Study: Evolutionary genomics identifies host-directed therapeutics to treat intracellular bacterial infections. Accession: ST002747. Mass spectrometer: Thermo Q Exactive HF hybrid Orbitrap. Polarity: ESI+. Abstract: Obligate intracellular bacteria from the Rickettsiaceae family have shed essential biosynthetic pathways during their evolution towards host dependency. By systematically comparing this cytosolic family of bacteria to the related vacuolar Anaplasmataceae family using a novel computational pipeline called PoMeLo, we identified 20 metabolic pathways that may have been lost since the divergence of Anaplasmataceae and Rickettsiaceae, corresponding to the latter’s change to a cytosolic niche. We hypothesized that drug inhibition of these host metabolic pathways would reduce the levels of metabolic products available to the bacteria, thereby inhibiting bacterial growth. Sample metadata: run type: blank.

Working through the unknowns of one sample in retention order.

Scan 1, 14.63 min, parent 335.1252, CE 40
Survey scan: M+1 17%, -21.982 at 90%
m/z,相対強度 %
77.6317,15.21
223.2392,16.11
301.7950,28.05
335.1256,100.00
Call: Ion formula C19H20NaO4+; adduct and structure open. Another ion of the same compound would help confirm this.

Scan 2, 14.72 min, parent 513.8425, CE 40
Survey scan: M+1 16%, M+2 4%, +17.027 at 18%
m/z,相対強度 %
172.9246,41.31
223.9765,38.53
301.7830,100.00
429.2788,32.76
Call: Likely inorganic or metal-containing ion.

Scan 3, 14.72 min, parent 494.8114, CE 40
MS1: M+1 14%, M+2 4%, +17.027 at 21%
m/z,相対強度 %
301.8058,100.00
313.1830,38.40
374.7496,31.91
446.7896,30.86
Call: Likely inorganic or metal-containing ion.
